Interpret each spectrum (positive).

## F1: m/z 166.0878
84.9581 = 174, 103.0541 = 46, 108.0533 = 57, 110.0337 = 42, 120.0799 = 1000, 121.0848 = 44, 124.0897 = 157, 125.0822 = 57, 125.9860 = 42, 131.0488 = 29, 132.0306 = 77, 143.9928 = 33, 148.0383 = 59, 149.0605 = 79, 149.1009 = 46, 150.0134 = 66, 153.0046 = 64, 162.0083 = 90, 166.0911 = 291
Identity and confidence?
C9H12NO2+; most likely C9H11NO2 as [M+H]+. No structure assigned. This scan alone may not settle the call. Confidence 0.89. Elutes at 33 s.
Peak formulas, by exact mass: 149.0605 = C9H9O2+ loss of NH3 | 120.0799 = C8H10N+ loss of CH2O2 | 103.0541 = C8H7+ loss of CH5NO2
Ranked candidates: 0.09 Phenylalanine, NC(Cc1ccccc1)C(=O)O as [M+H]+ | 0.04 Cinnamic acid, O=C(O)C=Cc1ccccc1 as [M+NH4]+ | 0.04 2,3,4,5-tetrahydro-1H-indole-2-carboxylic acid, O=C(O)C1CC2=C(C=CCC2)N1 as [M+H]+ | 0.83 something else

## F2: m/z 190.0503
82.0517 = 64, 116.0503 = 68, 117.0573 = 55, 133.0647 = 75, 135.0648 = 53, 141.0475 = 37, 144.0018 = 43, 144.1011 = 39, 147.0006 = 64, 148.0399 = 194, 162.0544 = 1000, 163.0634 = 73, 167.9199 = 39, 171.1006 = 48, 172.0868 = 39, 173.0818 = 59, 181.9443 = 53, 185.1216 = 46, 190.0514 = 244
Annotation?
C10H8NO3+; most likely C10H7NO3 as [M+H]+. No structure assigned. This scan alone may not settle the call. Confidence 0.80. Elutes at 90 s.
Peak formulas, by exact mass: 190.0514 = precursor | 162.0544 = C9H8NO2+ loss of CO | 148.0399 = C8H6NO2+ loss of C2H2O | 116.0503 = C8H6N+ loss of C2H2O3
Ranked candidates for C10H7NO3 [M+H]+: 0.12 Kynurenic acid, O=C(O)c1cc(=O)c2ccccc2[nH]1 | 0.88 something else

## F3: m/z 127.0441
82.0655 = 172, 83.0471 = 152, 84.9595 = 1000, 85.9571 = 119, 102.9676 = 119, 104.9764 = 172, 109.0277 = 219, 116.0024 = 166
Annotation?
Reads as inorganic or metal-containing ion. This scan alone may not settle the call. Confidence 0.51. Elutes at 98 s.

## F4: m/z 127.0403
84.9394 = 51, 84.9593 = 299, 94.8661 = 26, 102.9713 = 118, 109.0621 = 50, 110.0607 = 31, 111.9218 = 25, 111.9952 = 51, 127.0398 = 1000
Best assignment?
Reads as inorganic or metal-containing ion. Confidence 0.80. Elutes at 75 s.

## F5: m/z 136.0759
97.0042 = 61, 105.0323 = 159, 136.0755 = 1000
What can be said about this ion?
The ion is C8H10NO+. This scan alone may not settle the call. Confidence 0.91. Elutes at 100 s.
Peak formulas, by exact mass: 136.0755 = precursor | 105.0323 = C7H5O+ loss of CH5N

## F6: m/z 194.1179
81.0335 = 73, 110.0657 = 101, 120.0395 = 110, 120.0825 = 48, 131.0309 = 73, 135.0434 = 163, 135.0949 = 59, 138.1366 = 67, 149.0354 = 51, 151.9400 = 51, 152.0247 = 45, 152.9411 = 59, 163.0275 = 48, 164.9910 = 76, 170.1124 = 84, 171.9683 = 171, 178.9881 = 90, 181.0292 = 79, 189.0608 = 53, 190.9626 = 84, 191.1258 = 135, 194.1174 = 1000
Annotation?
Best ion formula, uncertain: C11H16NO2+. This scan alone may not settle the call. Elutes at 44 s.

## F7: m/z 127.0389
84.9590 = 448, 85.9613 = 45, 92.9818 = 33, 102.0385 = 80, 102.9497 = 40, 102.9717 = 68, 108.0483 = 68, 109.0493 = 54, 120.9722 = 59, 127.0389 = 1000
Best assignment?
Best ion formula, uncertain: C6H7O3+. This scan alone may not settle the call. Elutes at 95 s.

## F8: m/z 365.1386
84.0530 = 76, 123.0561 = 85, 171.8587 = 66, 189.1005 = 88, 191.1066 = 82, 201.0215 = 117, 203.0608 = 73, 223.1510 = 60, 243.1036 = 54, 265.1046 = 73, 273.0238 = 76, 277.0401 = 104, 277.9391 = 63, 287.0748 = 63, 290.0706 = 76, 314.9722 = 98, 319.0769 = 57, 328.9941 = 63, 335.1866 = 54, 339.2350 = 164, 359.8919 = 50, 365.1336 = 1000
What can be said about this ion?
The ion is C20H22NaO5+. This ion alone may not settle the call. Elutes at 37 s.

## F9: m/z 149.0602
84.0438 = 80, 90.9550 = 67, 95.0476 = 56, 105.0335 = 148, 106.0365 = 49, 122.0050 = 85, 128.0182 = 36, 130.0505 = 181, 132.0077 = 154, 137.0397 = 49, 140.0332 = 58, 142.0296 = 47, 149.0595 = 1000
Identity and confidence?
The ion is C9H9O2+. This scan alone may not settle the call. Elutes at 35 s.

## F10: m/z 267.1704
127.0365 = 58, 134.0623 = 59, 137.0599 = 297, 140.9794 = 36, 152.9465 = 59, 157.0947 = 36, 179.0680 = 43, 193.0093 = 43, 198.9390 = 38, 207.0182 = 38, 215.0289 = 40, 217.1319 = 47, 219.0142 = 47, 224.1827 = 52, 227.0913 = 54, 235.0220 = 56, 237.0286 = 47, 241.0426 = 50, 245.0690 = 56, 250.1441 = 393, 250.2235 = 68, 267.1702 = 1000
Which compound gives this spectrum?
C14H23N2O3+; most likely C14H22N2O3 as [M+H]+. No structure assigned. This scan alone may not settle the call. Confidence 0.80. Elutes at 55 s.
Peak formulas, by exact mass: 267.1702 = precursor | 250.1441 = C14H20NO3+ loss of NH3 | 217.1319 = C13H17N2O+ loss of CH6O2 | 137.0599 = C8H9O2+
Ranked candidates for C14H22N2O3 [M+H]+: 0.15 COc1cc(CCC(=O)NCCCCN)ccc1O | 0.85 something else

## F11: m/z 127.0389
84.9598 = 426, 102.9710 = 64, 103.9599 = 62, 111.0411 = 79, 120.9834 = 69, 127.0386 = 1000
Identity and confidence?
Best ion formula, uncertain: C6H7O3+. This scan alone may not settle the call. Elutes at 34 s.

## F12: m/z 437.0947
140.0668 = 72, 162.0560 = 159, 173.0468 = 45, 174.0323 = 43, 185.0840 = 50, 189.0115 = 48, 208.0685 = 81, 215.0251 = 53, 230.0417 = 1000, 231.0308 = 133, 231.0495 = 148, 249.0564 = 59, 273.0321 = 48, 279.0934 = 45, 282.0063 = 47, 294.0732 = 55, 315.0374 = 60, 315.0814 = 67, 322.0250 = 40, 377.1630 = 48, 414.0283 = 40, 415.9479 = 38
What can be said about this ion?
Best ion formula, uncertain: C20H18N2NaO8+. This scan alone may not settle the call. Confidence 0.52. Elutes at 92 s.
Peak formulas, by exact mass: 294.0732 = C15H13NNaO4+ | 230.0417 = C10H9NNaO4+ | 189.0115 = C3H6N2NaO6+ | 162.0560 = C9H8NO2+

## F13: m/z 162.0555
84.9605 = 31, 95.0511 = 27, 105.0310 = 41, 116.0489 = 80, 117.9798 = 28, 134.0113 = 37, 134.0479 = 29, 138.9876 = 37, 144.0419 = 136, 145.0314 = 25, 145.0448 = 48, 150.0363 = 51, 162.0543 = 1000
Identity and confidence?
Best ion formula, uncertain: C9H8NO2+. Possibly formed in the source. Elutes at 89 s.

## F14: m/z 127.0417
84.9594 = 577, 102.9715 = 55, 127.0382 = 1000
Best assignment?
Reads as inorganic or metal-containing ion. This scan alone may not settle the call. Confidence 0.72. Elutes at 67 s.

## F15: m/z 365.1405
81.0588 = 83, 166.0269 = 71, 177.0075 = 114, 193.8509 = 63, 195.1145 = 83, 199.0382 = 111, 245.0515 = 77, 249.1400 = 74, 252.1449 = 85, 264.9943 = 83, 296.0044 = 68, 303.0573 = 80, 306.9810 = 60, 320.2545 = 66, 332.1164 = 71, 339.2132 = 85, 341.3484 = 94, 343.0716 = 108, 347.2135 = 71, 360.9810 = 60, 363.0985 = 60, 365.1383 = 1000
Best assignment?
Best ion formula, uncertain: C20H22NaO5+. This ion alone may not settle the call. Elutes at 63 s.

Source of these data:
Source: Homo sapiens
Acquired on: impact
Run details: clinical group: healthy; extract: ethanol-water (9:1); method: C18 reverse phase, ESI positive, Maxis Impact HD; time: day 0; material: feces
Title: Malawi Legume Study
Repository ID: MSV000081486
